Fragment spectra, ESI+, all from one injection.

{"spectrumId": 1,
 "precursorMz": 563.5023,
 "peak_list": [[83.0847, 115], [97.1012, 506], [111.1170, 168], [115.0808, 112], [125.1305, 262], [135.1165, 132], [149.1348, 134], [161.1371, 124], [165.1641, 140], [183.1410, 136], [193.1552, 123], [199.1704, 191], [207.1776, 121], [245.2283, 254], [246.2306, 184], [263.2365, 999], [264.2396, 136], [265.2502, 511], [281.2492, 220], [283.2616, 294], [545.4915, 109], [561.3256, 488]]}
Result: Tentative composition C36H67O4+. A better scan would help confirm this. It comes off at 10.1 min.

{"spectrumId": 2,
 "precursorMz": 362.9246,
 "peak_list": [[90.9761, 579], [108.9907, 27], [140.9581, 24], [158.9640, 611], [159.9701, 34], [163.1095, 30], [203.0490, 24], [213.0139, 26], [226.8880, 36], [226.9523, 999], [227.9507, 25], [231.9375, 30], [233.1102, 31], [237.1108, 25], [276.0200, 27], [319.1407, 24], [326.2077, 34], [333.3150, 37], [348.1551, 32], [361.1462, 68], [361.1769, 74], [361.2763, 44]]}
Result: Likely inorganic or metal-containing ion. Estimated probability 0.80. It comes off at 10.1 min.

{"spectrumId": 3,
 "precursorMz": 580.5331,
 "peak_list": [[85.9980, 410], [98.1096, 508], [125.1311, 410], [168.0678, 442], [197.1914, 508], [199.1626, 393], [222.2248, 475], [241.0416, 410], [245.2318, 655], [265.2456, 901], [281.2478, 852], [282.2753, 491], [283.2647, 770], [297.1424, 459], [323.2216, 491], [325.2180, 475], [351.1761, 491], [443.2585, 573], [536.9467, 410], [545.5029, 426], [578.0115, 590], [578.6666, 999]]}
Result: Tentative composition C36H70NO4+. A better scan would help confirm this. Some main peaks are unassigned, so the spectrum may be mixed. It comes off at 10.1 min.

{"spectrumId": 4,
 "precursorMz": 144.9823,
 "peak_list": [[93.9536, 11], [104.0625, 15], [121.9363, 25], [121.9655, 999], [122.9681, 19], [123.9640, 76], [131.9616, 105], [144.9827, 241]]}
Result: Likely inorganic or metal-containing ion. Estimated probability 0.80. It comes off at 9.8 min.

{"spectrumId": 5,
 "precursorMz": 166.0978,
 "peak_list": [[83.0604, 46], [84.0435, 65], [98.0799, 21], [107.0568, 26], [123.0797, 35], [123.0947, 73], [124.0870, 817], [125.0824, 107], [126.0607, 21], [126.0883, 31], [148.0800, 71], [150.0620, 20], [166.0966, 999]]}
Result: C8H12N3O+; most likely C8H11N3O as [M+H]+. No structure assigned. A better scan would help confirm this. Estimated probability 0.92. It comes off at 10.0 min.
Peaks:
166.0966 = C8H12N3O+ precursor
124.0870 = C6H10N3+ (C2H2O lost)
84.0435 = C4H6NO+ (C4H6N2 lost)
83.0604 = C4H7N2+ (C4H5NO lost)
Candidates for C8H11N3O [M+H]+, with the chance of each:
N-(2,5-dimethylpyrimidin-4-yl)acetamide, CC(=O)Nc1nc(C)ncc1C (in silico): 0.07
N-(2,6-dimethylpyrimidin-4-yl)acetamide, CC(=O)Nc1cc(C)nc(C)n1 (in silico): 0.06
N-(4,6-dimethylpyrimidin-2-yl)acetamide, CC(=O)Nc1nc(C)cc(C)n1: 0.05
not listed: 0.82

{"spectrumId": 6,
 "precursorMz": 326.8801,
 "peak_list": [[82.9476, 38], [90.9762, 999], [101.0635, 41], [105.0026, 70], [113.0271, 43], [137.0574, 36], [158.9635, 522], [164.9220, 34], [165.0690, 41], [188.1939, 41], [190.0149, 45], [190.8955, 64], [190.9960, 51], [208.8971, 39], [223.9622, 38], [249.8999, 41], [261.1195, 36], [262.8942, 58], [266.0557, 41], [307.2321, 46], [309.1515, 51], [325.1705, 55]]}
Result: Likely inorganic or metal-containing ion. A better scan would help confirm this. Estimated probability 0.65. It comes off at 10.0 min.

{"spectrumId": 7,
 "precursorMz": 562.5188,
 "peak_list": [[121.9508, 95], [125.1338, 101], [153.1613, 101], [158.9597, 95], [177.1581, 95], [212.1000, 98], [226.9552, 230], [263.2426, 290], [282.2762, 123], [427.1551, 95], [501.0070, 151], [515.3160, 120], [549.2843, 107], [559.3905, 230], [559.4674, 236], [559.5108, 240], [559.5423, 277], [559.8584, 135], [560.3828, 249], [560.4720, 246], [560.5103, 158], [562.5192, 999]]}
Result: The ion is C36H68NO3+. A better scan would help confirm this. It comes off at 10.0 min.

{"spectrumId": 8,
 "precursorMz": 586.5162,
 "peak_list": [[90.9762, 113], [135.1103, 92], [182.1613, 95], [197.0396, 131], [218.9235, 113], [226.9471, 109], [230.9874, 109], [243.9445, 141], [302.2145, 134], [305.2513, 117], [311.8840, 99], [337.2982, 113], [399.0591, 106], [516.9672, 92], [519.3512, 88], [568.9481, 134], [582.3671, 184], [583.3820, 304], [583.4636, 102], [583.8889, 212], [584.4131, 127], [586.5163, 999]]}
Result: The ion is C36H69NNaO3+. This ion alone may not settle the call. Some main peaks are unassigned, so the spectrum may be mixed. It comes off at 9.8 min.

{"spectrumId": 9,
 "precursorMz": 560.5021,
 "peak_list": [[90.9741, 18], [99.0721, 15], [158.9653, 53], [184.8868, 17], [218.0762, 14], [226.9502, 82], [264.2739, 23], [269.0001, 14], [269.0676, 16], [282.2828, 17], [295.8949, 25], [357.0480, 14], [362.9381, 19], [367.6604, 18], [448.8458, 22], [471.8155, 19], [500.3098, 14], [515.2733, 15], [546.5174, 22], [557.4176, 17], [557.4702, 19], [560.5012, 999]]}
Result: Tentative composition C36H66NO3+. A better scan would help confirm this. It comes off at 9.8 min.

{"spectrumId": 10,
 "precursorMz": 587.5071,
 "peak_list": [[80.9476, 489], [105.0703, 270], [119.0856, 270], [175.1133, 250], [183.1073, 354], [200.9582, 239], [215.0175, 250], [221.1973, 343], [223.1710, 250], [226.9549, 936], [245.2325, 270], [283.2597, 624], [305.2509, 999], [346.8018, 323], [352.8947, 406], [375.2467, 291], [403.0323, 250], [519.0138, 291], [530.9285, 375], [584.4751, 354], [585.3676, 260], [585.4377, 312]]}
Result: Tentative composition C38H67O4+. A better scan would help confirm this. It comes off at 9.8 min.

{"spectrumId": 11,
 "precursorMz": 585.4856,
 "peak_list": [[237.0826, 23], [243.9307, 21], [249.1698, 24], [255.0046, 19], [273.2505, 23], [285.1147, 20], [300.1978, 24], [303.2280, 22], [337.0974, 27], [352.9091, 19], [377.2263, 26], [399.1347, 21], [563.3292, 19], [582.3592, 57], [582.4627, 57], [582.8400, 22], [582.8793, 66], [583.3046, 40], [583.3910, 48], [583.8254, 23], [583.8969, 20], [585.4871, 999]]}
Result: The ion is C36H66NaO4+. A better scan would help confirm this. It comes off at 10.0 min.

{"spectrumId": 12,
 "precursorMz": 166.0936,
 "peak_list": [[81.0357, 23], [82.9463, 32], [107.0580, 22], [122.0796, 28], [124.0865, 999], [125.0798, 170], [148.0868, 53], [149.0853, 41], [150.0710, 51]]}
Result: No confident formula. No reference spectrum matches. It comes off at 9.9 min.

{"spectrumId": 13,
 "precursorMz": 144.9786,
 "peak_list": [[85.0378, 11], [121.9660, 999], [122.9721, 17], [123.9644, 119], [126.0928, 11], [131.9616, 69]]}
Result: Likely inorganic or metal-containing ion. Estimated probability 0.80. It comes off at 9.8 min.

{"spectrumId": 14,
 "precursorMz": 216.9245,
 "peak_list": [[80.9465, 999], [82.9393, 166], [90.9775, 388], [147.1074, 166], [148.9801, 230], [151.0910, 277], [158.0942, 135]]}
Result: Likely inorganic or metal-containing ion. Estimated probability 0.65. It comes off at 10.0 min.

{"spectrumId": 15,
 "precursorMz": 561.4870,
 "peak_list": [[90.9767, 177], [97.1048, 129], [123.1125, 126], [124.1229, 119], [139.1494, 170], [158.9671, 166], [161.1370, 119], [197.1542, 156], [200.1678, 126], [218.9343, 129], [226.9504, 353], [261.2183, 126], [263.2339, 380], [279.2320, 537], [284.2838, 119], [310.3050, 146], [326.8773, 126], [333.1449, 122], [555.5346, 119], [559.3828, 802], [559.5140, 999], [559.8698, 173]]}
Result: Tentative composition C36H65O4+. A better scan would help confirm this. Some main peaks are unassigned, so the spectrum may be mixed. It comes off at 9.7 min.

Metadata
Sample origin: Homo sapiens
Acquired on: impact
Material: feces
Clinical group: healthy
Method: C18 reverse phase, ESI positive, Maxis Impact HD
Extract: ethanol-water (9:1)
Time: day 6
Dataset: Malawi Legume Study
Tags: Stool, metabolomics
